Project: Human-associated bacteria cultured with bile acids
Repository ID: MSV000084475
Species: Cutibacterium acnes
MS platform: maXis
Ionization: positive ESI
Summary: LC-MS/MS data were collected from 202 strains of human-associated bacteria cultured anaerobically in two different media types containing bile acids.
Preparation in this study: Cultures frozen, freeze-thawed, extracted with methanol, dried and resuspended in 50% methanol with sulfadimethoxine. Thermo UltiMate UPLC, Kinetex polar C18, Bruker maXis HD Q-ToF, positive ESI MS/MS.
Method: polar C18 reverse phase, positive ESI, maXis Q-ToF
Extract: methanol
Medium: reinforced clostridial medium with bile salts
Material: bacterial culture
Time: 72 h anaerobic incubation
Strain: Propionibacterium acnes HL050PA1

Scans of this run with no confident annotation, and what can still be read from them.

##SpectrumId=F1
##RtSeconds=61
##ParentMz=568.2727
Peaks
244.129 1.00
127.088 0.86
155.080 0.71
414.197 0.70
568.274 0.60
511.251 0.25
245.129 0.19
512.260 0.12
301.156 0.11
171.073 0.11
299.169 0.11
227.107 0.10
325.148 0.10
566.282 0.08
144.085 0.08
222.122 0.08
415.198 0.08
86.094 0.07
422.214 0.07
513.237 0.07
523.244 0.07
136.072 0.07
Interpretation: Likely formula C24H37N7O9 ([M+H]+, ion C24H38N7O9+). Class: Polypeptides. Confidence 0.88.
Possible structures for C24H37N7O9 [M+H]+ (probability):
  NCC(=O)N1CCCC1C(=O)N1CC(O)CC1C(=O)NCC(=O)N1CCCC1C(=O)NC(CCC(N)=O)C(=O)O (in silico) 11%
  none of these 89%
Fragment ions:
  m/z 568.274 C24H38N7O9+ (precursor)
  m/z 511.251 C22H35N6O8+ loss of C2H3NO
  m/z 422.214 C18H28N7O5+
  m/z 414.197 C17H28N5O7+
  m/z 301.156 C17H21N2O3+
  m/z 299.169 C12H27O8+
  m/z 244.129 C10H18N3O4+
  m/z 227.107 C15H15O2+
  m/z 155.080 C5H9N5O+•
  m/z 136.072 C3H10N3O3+

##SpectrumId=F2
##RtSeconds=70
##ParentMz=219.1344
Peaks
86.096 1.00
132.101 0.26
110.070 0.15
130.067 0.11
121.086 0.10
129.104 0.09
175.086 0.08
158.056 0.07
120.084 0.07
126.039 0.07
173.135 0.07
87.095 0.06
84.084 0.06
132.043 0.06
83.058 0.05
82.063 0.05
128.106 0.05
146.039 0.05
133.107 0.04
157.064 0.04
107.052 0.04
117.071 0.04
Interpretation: Likely formula C9H18N2O4 ([M+H]+, ion C9H19N2O4+). Class: Carboxylic acids and derivatives. Confidence 0.76.
Fragment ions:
  m/z 128.106 C7H14NO+ loss of C2H5NO3
  m/z 121.086 C5H13O3+ loss of C4H6N2O
  m/z 86.096 C5H12N+

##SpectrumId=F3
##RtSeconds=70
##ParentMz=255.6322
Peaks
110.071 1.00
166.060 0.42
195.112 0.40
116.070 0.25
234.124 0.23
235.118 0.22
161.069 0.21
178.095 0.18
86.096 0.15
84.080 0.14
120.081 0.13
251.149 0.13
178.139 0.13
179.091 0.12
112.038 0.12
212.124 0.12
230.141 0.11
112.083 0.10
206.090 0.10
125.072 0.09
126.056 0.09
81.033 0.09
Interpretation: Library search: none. No confident formula.

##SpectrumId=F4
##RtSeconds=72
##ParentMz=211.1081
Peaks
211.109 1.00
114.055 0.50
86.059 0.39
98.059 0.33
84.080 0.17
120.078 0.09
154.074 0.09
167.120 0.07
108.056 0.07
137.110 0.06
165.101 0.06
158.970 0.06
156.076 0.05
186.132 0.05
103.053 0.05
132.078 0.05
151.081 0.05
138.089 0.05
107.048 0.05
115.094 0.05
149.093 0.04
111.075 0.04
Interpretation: Likely formula C10H14N2O3 ([M+H]+, ion C10H15N2O3+). Confidence 0.72.
Possible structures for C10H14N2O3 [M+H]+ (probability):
  Cyclic-Pro-hyp, O=C1C2CC(O)CN2C(=O)C2CCCN12 22%
  Cc1nc(C2CCC(C(=O)O)N2)oc1C 4%
  O=C1C2C(O)CCN2C(=O)C2CCCN12 (in silico) 3%
  none of these 71%
Fragment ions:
  m/z 211.109 C10H15N2O3+ (precursor)
  m/z 154.074 C7H10N2O2+•
  m/z 114.055 C5H8NO2+ loss of C5H7NO
  m/z 86.059 C4H8NO+

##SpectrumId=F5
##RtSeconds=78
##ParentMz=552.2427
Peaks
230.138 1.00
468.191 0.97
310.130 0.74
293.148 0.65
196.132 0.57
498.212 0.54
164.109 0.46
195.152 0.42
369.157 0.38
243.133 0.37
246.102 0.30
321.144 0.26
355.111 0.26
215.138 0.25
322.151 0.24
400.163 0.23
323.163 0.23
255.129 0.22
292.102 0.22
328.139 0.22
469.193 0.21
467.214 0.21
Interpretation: Best ion formula, uncertain: C22H38N3O13+. This scan alone may not settle the call. Confidence 0.68.
Fragment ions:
  m/z 467.214 C20H35O12+ loss of C2H3N3O
  m/z 400.163 C21H24N2O6+•
  m/z 369.157 C21H23NO5+•
  m/z 328.139 C15H22NO7+
  m/z 322.151 C13H24NO8+
  m/z 310.130 C15H20NO6+
  m/z 293.148 C15H21N2O4+
  m/z 292.102 C11H18NO8+
  m/z 246.102 C16H12N3+
  m/z 243.133 C11H19N2O4+
  m/z 230.138 C11H20NO4+
  m/z 215.138 C10H19N2O3+

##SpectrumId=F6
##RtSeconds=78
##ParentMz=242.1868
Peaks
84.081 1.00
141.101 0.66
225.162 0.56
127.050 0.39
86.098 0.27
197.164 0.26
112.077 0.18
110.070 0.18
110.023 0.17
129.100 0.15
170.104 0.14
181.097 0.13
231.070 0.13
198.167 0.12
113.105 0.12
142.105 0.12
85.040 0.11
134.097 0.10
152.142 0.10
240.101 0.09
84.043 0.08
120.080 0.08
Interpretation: Best ion formula, uncertain: C12H24N3O2+.

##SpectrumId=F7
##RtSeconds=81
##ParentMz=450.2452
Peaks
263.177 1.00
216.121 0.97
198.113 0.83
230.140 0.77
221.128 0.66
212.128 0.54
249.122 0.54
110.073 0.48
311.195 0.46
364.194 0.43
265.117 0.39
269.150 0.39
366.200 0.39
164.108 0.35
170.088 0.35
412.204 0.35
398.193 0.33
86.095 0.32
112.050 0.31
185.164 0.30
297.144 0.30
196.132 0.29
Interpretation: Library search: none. No confident formula. By mass alone: 164.108 C10H14NO+.

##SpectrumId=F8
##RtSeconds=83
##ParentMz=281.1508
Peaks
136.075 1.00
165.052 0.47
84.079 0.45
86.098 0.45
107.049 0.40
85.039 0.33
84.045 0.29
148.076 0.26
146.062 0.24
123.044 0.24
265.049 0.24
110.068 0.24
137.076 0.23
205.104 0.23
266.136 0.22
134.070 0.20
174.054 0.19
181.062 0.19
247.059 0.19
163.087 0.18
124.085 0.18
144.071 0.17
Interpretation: The ion is C14H21N2O4+. This scan alone may not settle the call.

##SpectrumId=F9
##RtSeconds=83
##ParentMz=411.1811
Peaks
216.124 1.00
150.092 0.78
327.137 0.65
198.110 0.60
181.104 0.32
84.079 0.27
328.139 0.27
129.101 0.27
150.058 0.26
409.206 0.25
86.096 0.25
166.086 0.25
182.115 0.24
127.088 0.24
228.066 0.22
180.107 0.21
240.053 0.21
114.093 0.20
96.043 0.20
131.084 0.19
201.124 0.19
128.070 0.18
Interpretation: Likely formula C16H30N2O8S ([M+H]+, ion C16H31N2O8S+). This scan alone may not settle the call. Confidence 0.74.
Possible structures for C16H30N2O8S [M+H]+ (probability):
  CSCCC(NC(=O)C(NCC(=O)C(O)C(O)C(O)CO)C(C)C)C(=O)O (in silico) 7%
  CSCCC(NC(=O)C(NCC1(O)OCC(O)C(O)C1O)C(C)C)C(=O)O (in silico) 3%
  none of these 90%
Fragment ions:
  m/z 327.137 C15H23N2O4S+ loss of CH8O4
  m/z 240.053 C7H14NO6S+
  m/z 216.124 C10H18NO4+
  m/z 201.124 C9H17N2O3+
  m/z 181.104 C11H17S+
  m/z 166.086 C9H12NO2+
  m/z 150.092 C9H12NO+
  m/z 150.058 C5H12NO2S+
  m/z 128.070 C6H10NO2+
  m/z 86.096 C5H12N+

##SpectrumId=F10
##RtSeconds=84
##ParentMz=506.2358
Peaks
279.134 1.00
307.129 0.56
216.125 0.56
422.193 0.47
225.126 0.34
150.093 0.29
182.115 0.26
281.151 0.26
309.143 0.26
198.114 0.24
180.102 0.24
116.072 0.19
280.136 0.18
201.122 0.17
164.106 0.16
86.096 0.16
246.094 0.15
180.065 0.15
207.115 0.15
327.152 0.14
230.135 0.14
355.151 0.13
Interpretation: Likely formula C21H35N3O11 ([M+H]+, ion C21H36N3O11+). Confidence 0.73.
Possible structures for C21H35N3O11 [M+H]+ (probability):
  CC(C)C(NCC(=O)C(O)C(O)C(O)CO)C(=O)NC(CCC(=O)O)C(=O)N1CCCC1C(=O)O (in silico) 13%
  none of these 87%
Fragment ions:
  m/z 422.193 C20H28N3O7+ loss of CH8O4
  m/z 355.151 C16H23N2O7+
  m/z 309.143 C15H21N2O5+
  m/z 281.151 C14H21N2O4+
  m/z 279.134 C14H19N2O4+
  m/z 246.094 C5H16N3O8+
  m/z 225.126 C16H17O+
  m/z 216.125 C13H16N2O+•
  m/z 198.114 C13H14N2+•
  m/z 180.102 C10H14NO2+
  m/z 180.065 C9H10NO3+
  m/z 164.106 C10H14NO+
  m/z 116.072 C5H10NO2+
  m/z 86.096 C5H12N+

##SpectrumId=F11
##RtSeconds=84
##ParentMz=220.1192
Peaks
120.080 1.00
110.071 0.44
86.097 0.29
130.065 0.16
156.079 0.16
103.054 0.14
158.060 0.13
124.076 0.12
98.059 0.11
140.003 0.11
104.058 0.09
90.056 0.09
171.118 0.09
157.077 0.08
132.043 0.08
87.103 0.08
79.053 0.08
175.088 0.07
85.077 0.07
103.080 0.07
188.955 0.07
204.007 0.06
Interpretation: The ion is C9H18NO5+. This scan alone may not settle the call. Confidence 0.90.
Fragment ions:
  m/z 130.065 C9H8N+ loss of H10O5
  m/z 124.076 C7H10NO+ loss of C2H8O4
  m/z 120.080 C8H10N+
  m/z 103.054 C8H7+
  m/z 98.059 C5H8NO+
  m/z 90.056 C3H8NO2+
  m/z 86.097 C5H12N+
  m/z 79.053 C6H7+

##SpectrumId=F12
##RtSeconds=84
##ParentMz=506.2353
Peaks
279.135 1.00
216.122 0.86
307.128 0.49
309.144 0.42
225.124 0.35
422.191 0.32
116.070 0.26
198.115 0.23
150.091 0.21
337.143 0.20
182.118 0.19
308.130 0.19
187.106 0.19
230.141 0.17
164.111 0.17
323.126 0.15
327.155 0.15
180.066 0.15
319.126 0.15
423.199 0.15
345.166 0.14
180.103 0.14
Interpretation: Likely formula C21H35N3O11 ([M+H]+, ion C21H36N3O11+). Confidence 0.75.
Possible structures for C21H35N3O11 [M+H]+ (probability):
  CC(C)C(NCC(=O)C(O)C(O)C(O)CO)C(=O)NC(CCC(=O)O)C(=O)N1CCCC1C(=O)O (in silico) 13%
  none of these 87%
Fragment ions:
  m/z 423.199 C17H31N2O10+ loss of C4H5NO
  m/z 422.191 C20H28N3O7+ loss of CH8O4
  m/z 345.166 C15H25N2O7+
  m/z 327.155 C15H23N2O6+
  m/z 319.126 C13H21NO8+•
  m/z 309.144 C15H21N2O5+
  m/z 279.135 C14H19N2O4+
  m/z 230.141 C14H18N2O+•
  m/z 225.124 C11H17N2O3+
  m/z 216.122 C10H18NO4+
  m/z 198.115 C13H14N2+•
  m/z 182.118 C10H16NO2+
  m/z 180.066 C9H10NO3+
  m/z 150.091 C9H12NO+
  m/z 116.070 C5H10NO2+

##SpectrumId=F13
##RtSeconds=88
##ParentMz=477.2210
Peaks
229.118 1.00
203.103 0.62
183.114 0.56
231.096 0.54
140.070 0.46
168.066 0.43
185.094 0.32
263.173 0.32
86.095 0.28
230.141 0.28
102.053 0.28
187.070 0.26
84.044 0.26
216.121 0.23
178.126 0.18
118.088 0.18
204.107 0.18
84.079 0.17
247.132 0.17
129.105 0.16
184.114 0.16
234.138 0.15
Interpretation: Likely formula C19H32N4O10 ([M+H]+, ion C19H33N4O10+). This scan alone may not settle the call. Confidence 0.85.
Fragment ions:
  m/z 247.132 C15H19O3+
  m/z 234.138 C13H18N2O2+•
  m/z 231.096 C9H15N2O5+
  m/z 230.141 C14H18N2O+•
  m/z 229.118 C10H17N2O4+
  m/z 203.103 C8H15N2O4+
  m/z 187.070 C7H11N2O4+
  m/z 185.094 C11H11N3+•
  m/z 183.114 C9H15N2O2+
  m/z 168.066 C8H10NO3+
  m/z 140.070 C7H10NO2+
  m/z 84.044 C4H6NO+

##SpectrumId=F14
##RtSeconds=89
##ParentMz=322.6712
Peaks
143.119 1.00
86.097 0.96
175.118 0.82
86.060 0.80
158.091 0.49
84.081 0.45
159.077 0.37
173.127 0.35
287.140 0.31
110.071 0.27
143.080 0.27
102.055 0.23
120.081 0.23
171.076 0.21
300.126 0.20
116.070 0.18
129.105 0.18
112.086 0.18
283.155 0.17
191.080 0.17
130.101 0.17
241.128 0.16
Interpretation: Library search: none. No confident formula. By mass alone: 120.081 C8H10N+, 112.086 C5H10N3+, 110.071 C5H8N3+, 102.055 C4H8NO2+, 86.097 C5H12N+, 86.060 C4H8NO+, 84.081 C5H10N+. Often a marker: 120.081 (phenylalanine immonium), 110.071 (histidine immonium), 86.097 (leucine or isoleucine immonium); isomers are possible.

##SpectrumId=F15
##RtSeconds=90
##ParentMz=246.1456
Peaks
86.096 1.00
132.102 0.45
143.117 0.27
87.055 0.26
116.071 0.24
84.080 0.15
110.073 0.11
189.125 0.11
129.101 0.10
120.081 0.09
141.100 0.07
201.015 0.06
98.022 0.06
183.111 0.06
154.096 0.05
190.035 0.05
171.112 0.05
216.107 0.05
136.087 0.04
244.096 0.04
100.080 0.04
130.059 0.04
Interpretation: Likely formula C10H19N3O4 ([M+H]+, ion C10H20N3O4+). Class: Carboxylic acids and derivatives. Confidence 0.85.
Possible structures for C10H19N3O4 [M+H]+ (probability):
  Gly-Gly-Ile, CCC(C)C(NC(=O)CNC(=O)CN)C(=O)O 19%
  Gly-Gly-Leu, CC(C)CC(NC(=O)CNC(=O)CN)C(=O)O 9%
  Gly-Leu-Gly, CC(C)CC(NC(=O)CN)C(=O)NCC(=O)O 7%
  none of these 65%
Fragment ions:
  m/z 171.112 C8H15N2O2+ loss of C2H5NO2
  m/z 136.087 C7H10N3+
  m/z 132.102 C6H14NO2+
  m/z 129.101 C6H13N2O+
  m/z 120.081 C8H10N+
  m/z 116.071 C5H10NO2+
  m/z 87.055 C3H7N2O+
  m/z 86.096 C5H12N+
  m/z 84.080 C5H10N+

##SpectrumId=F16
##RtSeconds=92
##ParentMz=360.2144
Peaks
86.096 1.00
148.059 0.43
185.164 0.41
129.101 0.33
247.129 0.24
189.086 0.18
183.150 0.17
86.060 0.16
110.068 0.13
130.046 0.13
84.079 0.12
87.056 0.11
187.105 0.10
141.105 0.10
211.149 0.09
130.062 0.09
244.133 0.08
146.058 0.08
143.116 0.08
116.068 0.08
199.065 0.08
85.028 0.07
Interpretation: Best ion formula, uncertain: C16H30N3O6+. Confidence 0.57.
Possible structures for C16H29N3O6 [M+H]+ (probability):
  Ile-Val-Glu, CCC(C)C(N)C(=O)NC(C(=O)NC(CCC(=O)O)C(=O)O)C(C)C 10%
  Leu-Val-Glu, CC(C)CC(N)C(=O)NC(C(=O)NC(CCC(=O)O)C(=O)O)C(C)C 5%
  none of these 85%
Fragment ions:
  m/z 247.129 C10H19N2O5+
  m/z 244.133 C15H18NO2+
  m/z 189.086 C7H13N2O4+
  m/z 185.164 C10H21N2O+
  m/z 183.150 C10H19N2O+
  m/z 129.101 C6H13N2O+
  m/z 87.056 C3H7N2O+
  m/z 86.096 C5H12N+
  m/z 86.060 C4H8NO+
  m/z 85.028 C4H5O2+

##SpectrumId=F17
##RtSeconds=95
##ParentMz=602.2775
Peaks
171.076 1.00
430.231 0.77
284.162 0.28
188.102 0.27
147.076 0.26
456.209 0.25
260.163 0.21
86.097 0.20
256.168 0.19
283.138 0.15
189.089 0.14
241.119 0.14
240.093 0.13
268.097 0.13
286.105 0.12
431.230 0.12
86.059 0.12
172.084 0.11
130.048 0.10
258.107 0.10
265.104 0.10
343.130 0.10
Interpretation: Likely formula C24H39N7O11 ([M+H]+, ion C24H40N7O11+). Class: Carboxylic acids and derivatives. This scan alone may not settle the call. Confidence 0.90.
Fragment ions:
  m/z 456.209 C19H30N5O8+
  m/z 268.097 C16H14NO3+
  m/z 240.093 C5H14N5O6+
  m/z 189.089 C8H9N6+
  m/z 188.102 C7H14N3O3+
  m/z 171.076 C7H11N2O3+
  m/z 147.076 C5H11N2O3+
  m/z 86.097 C5H12N+

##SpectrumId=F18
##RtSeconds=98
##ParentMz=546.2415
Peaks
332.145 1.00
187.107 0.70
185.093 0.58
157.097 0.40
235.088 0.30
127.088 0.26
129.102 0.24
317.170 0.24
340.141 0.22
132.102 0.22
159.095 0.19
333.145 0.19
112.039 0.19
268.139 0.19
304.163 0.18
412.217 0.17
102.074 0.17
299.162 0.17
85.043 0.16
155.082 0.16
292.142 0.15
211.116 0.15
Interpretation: Best ion formula, uncertain: C22H36N5O11+. This scan alone may not settle the call. Confidence 0.75.
Fragment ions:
  m/z 340.141 C19H20N2O4+•
  m/z 333.145 C17H21N2O5+
  m/z 332.145 C13H22N3O7+
  m/z 317.170 C14H25N2O6+
  m/z 292.142 C15H20N2O4+•
  m/z 235.088 C15H11N2O+
  m/z 187.107 C8H15N2O3+
  m/z 185.093 C8H13N2O3+
  m/z 157.097 C7H13N2O2+
  m/z 155.082 C7H11N2O2+
  m/z 132.102 C6H14NO2+
  m/z 129.102 C6H13N2O+
  m/z 112.039 C5H6NO2+

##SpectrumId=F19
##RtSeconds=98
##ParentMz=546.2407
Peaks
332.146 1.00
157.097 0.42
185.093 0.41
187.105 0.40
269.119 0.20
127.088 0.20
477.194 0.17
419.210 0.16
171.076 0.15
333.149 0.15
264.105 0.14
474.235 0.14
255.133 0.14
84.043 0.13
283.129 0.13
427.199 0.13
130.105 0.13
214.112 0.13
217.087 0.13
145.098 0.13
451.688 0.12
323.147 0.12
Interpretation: Best ion formula, uncertain: C22H36N5O11+. Confidence 0.56.
Fragment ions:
  m/z 477.194 C19H31N3O11+•
  m/z 332.146 C13H22N3O7+
  m/z 283.129 C13H19N2O5+
  m/z 269.119 C20H15N+•
  m/z 255.133 C12H19N2O4+
  m/z 217.087 C16H11N+•
  m/z 171.076 C7H11N2O3+
  m/z 157.097 C7H13N2O2+

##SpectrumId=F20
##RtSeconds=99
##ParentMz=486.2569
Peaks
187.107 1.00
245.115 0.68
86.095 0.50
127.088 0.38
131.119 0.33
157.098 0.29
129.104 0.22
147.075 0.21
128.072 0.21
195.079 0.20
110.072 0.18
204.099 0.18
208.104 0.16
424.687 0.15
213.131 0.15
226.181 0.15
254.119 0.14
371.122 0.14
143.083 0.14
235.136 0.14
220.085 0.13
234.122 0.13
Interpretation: Best ion formula, uncertain: C21H36N5O8+. This scan alone may not settle the call. Confidence 0.73.
Fragment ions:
  m/z 245.115 C13H15N3O2+•
  m/z 235.136 C17H17N+•
  m/z 226.181 C13H24NO2+
  m/z 220.085 C11H12N2O3+•
  m/z 208.104 C5H14N5O4+
  m/z 195.079 C12H9N3+•
  m/z 187.107 C8H15N2O3+
  m/z 110.072 C5H8N3+

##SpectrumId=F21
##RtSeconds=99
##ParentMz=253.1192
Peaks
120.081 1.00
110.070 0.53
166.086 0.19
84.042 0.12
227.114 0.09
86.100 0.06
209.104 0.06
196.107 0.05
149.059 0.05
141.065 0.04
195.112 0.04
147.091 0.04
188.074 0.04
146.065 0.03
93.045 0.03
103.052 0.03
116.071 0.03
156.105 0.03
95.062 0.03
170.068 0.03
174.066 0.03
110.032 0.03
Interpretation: [M+H]+ of C12H16N2O4; a weak lead is Ser-phe, NC(CO)C(=O)NC(Cc1ccccc1)C(=O)O or something close to it. Confidence 0.69.
Possible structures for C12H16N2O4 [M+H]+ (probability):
  Ser-phe, NC(CO)C(=O)NC(Cc1ccccc1)C(=O)O 27%
  H-Phe-Ser-OH, NC(Cc1ccccc1)C(=O)NC(CO)C(=O)O 5%
  none of these 68%
Fragment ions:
  m/z 195.112 C10H15N2O2+ loss of C2H2O2
  m/z 166.086 C9H12NO2+ loss of C3H5NO2
  m/z 141.065 C6H9N2O2+
  m/z 120.081 C8H10N+

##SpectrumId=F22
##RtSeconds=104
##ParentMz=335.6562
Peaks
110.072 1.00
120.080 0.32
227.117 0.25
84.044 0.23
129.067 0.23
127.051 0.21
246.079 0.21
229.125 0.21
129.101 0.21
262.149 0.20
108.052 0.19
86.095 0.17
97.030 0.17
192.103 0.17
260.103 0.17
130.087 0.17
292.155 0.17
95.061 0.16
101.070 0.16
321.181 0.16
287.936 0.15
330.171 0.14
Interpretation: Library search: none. No confident formula. By mass alone: 120.080 C8H10N+, 101.070 C4H9N2O+, 95.061 C5H7N2+, 84.044 C4H6NO+. Often a marker: 120.080 (phenylalanine immonium), 84.044 (glutamate or glutamine fragment); isomers are possible.
